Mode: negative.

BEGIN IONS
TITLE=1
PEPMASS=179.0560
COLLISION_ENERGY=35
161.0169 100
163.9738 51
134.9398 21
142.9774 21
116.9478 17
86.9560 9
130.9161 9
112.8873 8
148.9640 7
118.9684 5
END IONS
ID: Ion formula probably C6H11O6-. Some main peaks are unassigned, so the spectrum may be mixed. It comes off at 61.8 min.

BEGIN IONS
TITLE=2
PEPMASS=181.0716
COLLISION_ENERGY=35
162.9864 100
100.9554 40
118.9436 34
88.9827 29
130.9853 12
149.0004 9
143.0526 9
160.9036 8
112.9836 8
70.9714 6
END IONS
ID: Ion formula probably C6H13O6-. Some main peaks are unassigned, so the spectrum may be mixed. It comes off at 61.7 min.

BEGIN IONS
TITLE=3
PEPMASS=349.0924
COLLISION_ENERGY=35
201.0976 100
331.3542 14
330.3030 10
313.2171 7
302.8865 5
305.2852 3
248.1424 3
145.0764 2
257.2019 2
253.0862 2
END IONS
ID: Ion formula probably C17H17O8-. Some main peaks are unassigned, so the spectrum may be mixed. It comes off at 62.7 min.

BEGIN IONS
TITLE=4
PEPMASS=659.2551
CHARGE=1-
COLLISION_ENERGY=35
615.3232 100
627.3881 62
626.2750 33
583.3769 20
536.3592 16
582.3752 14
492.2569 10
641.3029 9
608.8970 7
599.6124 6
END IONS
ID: Ion formula probably C30H43O16-. Some main peaks are unassigned, so the spectrum may be mixed. It comes off at 62.2 min.

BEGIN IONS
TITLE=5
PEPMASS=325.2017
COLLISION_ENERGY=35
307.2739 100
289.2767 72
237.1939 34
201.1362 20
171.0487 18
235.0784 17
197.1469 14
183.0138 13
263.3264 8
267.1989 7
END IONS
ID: Ion formula probably C18H29O5-. Some main peaks are unassigned, so the spectrum may be mixed. It comes off at 64.3 min.

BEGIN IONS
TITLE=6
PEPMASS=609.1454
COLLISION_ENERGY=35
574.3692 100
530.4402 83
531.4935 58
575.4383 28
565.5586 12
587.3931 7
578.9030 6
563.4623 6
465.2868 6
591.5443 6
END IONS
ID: Ion formula probably C27H29O16-. Some main peaks are unassigned, so the spectrum may be mixed. It comes off at 61.1 min.

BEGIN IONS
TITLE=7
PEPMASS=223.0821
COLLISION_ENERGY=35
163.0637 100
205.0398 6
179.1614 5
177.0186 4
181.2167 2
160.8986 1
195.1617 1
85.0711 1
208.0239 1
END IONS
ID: Ion formula probably C8H15O7-. Some main peaks are unassigned, so the spectrum may be mixed. It comes off at 62.6 min.

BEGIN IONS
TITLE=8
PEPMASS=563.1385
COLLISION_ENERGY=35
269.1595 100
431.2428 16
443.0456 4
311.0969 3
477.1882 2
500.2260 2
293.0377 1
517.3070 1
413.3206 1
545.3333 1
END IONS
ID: The ion is C26H27O14-. The spectrum may be mixed. It comes off at 64.1 min.

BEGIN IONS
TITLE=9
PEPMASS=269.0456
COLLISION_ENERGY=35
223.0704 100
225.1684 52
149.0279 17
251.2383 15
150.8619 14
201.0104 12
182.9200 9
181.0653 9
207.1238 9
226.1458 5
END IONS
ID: Ion formula probably C15H9O5-. A better scan would help confirm this. Some main peaks are unassigned, so the spectrum may be mixed. It comes off at 62.7 min.

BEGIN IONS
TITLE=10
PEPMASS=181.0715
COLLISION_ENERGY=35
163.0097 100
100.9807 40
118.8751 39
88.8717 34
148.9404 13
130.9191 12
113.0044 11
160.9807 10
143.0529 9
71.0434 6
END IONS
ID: Ion formula probably C6H13O6-. Some main peaks are unassigned, so the spectrum may be mixed. It comes off at 61.2 min.

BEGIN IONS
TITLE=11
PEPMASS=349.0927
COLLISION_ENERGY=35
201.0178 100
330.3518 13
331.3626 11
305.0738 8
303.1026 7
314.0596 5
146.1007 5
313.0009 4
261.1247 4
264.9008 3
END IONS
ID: Ion formula probably C17H17O8-. It comes off at 63.3 min.

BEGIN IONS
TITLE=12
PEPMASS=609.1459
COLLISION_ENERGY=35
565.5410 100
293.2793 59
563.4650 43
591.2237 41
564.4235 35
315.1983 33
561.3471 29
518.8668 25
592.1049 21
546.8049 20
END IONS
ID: Ion formula probably C27H29O16-. Some main peaks are unassigned, so the spectrum may be mixed. It comes off at 62.7 min.

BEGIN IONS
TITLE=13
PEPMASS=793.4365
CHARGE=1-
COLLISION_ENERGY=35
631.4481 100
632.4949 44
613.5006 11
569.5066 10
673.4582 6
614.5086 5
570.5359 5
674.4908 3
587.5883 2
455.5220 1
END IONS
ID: Ion formula probably C42H65O14-. A better scan would help confirm this. It comes off at 61.5 min.

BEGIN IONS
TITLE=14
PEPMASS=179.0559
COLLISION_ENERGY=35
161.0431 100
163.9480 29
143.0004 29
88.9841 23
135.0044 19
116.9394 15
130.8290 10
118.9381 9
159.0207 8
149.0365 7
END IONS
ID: C6H11O6-; most likely C6H12O6 as [M-H]-. No structure assigned. Some main peaks are unassigned, so the spectrum may be mixed. It comes off at 63.4 min.

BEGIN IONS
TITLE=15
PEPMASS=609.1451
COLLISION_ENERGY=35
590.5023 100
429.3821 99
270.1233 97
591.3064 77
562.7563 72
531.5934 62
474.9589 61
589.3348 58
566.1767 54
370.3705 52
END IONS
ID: The ion is C27H29O16-. Another ion of the same compound would help confirm this. Some main peaks are unassigned, so the spectrum may be mixed. It comes off at 63.3 min.

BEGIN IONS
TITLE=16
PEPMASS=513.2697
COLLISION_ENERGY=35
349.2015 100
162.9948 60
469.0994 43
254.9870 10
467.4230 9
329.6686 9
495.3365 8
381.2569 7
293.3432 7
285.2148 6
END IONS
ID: Ion formula probably C26H41O10-. Some main peaks are unassigned, so the spectrum may be mixed. It comes off at 64.5 min.

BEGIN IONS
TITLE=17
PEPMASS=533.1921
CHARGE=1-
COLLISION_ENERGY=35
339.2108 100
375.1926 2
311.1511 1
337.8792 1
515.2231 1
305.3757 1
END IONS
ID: Formula candidates: C29H29N2O8- (79% of fragment height). It comes off at 64.3 min.

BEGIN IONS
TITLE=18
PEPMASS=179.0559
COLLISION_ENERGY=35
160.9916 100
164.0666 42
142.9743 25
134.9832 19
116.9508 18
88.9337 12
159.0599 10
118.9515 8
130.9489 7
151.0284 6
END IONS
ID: Ion formula probably C6H11O6-. Some main peaks are unassigned, so the spectrum may be mixed. It comes off at 63.9 min.

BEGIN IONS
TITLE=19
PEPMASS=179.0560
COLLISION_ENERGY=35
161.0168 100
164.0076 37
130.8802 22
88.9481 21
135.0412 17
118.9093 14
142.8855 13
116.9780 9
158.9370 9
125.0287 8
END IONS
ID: Ion formula probably C6H11O6-. Some main peaks are unassigned, so the spectrum may be mixed. It comes off at 61.1 min.

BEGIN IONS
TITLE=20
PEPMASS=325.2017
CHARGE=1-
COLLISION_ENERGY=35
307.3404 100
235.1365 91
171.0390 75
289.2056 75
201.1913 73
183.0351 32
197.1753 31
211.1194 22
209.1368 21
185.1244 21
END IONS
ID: Ion formula probably C18H29O5-. Some main peaks are unassigned, so the spectrum may be mixed. It comes off at 61.0 min.

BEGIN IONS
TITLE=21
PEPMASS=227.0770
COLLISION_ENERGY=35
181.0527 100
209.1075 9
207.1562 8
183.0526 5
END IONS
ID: Ion formula probably C7H15O8-. Another ion of the same compound would help confirm this. Some main peaks are unassigned, so the spectrum may be mixed. It comes off at 62.2 min.

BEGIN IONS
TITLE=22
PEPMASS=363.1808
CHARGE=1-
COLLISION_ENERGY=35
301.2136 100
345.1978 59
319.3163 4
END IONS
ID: Ion formula probably C20H27O6-. A better scan would help confirm this. Some main peaks are unassigned, so the spectrum may be mixed. It comes off at 63.6 min.

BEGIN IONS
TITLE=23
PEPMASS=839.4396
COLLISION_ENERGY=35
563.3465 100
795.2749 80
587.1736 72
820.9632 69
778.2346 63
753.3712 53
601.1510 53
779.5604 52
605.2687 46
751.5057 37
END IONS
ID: Ion formula probably C43H67O16-. A better scan would help confirm this. Some main peaks are unassigned, so the spectrum may be mixed. The spectrum may be mixed. It comes off at 62.0 min.

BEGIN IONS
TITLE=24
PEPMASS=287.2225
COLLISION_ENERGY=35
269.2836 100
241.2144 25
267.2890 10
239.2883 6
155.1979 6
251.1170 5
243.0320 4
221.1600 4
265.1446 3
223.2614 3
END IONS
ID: Ion formula probably C16H31O4-. A better scan would help confirm this. Some main peaks are unassigned, so the spectrum may be mixed. It comes off at 64.7 min.

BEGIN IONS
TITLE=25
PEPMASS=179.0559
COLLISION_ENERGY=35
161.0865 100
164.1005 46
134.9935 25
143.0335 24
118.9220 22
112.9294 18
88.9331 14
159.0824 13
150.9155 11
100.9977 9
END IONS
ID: Ion formula probably C6H11O6-. Some main peaks are unassigned, so the spectrum may be mixed. It comes off at 64.5 min.

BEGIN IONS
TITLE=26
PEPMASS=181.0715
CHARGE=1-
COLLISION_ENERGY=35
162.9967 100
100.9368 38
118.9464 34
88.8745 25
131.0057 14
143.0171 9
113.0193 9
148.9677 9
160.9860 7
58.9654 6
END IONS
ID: Ion formula probably C6H13O6-. Some main peaks are unassigned, so the spectrum may be mixed. It comes off at 64.0 min.

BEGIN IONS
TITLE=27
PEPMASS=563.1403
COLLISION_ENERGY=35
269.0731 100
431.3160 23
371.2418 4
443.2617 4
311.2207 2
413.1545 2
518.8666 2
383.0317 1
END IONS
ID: Ion formula probably C26H27O14-. A better scan would help confirm this. Some main peaks are unassigned, so the spectrum may be mixed. The spectrum may be mixed. It comes off at 61.2 min.

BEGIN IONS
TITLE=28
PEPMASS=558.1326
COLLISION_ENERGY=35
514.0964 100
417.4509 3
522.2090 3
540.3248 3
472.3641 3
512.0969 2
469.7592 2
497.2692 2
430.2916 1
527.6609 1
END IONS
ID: Formula candidates: C18H29N3O15P- (45% of fragment height). It comes off at 63.4 min.

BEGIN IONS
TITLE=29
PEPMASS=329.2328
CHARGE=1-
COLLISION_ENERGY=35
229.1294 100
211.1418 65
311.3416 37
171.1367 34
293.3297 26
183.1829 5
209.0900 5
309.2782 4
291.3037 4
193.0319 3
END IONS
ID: Ion formula probably C18H33O5-. A better scan would help confirm this. Some main peaks are unassigned, so the spectrum may be mixed. It comes off at 61.8 min.

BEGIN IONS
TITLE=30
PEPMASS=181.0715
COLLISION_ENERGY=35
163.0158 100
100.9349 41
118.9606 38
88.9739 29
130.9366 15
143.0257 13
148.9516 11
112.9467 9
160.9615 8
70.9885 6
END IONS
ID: Ion formula probably C6H13O6-. A better scan would help confirm this. Some main peaks are unassigned, so the spectrum may be mixed. It comes off at 62.4 min.

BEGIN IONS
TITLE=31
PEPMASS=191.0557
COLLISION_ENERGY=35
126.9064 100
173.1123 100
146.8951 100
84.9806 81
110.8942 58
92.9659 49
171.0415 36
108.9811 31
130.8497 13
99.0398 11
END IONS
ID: Ion formula probably C7H11O6-. Some main peaks are unassigned, so the spectrum may be mixed. The spectrum may be mixed. It comes off at 64.1 min.

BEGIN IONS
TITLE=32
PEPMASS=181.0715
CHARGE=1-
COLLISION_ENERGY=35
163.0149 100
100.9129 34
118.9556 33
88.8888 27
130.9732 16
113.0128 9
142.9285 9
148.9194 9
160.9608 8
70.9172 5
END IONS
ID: Ion formula probably C6H13O6-. Some main peaks are unassigned, so the spectrum may be mixed. It comes off at 63.4 min.

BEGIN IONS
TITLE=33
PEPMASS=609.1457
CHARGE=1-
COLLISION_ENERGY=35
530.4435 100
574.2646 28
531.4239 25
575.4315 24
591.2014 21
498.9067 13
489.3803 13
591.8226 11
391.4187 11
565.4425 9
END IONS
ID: Ion formula probably C27H29O16-. Some main peaks are unassigned, so the spectrum may be mixed. It comes off at 61.8 min.

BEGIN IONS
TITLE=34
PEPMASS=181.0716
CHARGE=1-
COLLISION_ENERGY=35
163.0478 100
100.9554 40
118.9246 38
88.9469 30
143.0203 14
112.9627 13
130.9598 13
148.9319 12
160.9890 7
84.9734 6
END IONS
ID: Ion formula probably C6H13O6-. Some main peaks are unassigned, so the spectrum may be mixed. The spectrum may be mixed. It comes off at 64.5 min.

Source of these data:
Listed for the study as a whole: Petroselinum crispum, blank sample
Acquired on: LTQ-FT (Thermo Fisher Scientific)
This injection: treatment: cultivation shelf grown; tissue: shoot; cultivar: Paramount
Data set: LC-MS analysis of parsley
